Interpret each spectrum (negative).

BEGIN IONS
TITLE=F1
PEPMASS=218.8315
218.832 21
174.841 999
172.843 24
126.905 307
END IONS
Likely inorganic or metal-containing ion. Retention time: 0.5 min.

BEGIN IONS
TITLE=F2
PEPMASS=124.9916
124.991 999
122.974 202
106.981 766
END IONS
Ion C2H5O4S-, likely [M-H]- of C2H6O4S; structure open. Retention time: 0.5 min.
Candidates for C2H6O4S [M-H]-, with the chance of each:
- Isethionic acid, O=S(=O)(O)CCO (0.50)
- 1-hydroxyethane-1-sulfonic acid, CC(O)S(=O)(=O)O (0.05)
- not listed (0.45)
Peak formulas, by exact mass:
- 106.981: C2H3O3S- (loss of H2O)
- 124.991: C2H5O4S- precursor

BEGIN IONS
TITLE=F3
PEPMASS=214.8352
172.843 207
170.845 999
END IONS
Likely Dibromoacetic acid, O=C(O)C(Br)Br (C2H2Br2O2, [M-H]-). Class: Carboxylic acids and derivatives. Retention time: 0.5 min.
Candidates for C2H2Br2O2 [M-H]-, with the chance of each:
- Dibromoacetic acid, O=C(O)C(Br)Br (0.81)
- not listed (0.19)
Peak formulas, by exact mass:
- 170.845: CHBr2- (loss of CO2)

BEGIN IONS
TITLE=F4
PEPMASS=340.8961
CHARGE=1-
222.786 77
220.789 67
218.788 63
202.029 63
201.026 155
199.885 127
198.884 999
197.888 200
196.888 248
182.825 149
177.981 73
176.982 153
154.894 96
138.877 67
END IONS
Likely inorganic or metal-containing ion. Retention time: 0.5 min.

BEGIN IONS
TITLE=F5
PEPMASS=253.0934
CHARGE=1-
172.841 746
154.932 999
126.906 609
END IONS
Tentative composition C9H17O8-. Some main peaks are unassigned, so the spectrum may be mixed. Retention time: 0.5 min.

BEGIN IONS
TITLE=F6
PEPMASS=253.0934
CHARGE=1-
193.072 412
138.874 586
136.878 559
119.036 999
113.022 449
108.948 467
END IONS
The ion is C9H17O8-. Retention time: 0.4 min.

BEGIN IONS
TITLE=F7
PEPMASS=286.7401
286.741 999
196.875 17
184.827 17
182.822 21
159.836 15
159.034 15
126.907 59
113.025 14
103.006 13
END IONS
Likely inorganic or metal-containing ion. A better scan would help confirm this. Retention time: 0.5 min.

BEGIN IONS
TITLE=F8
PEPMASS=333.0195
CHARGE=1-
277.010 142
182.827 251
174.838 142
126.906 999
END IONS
Likely inorganic or metal-containing ion. Retention time: 0.5 min.

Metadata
Organism: Asparagopsis taxiformis
MS platform: Bruker timsTOF
Preparation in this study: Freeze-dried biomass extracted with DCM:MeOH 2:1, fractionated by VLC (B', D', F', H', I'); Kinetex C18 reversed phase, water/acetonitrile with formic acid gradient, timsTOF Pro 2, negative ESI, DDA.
Material: gametophyte thalli
Extract: crude extract
Time: Fall
Sampling year: 2022
Sample metadata: sample source: sample
Project: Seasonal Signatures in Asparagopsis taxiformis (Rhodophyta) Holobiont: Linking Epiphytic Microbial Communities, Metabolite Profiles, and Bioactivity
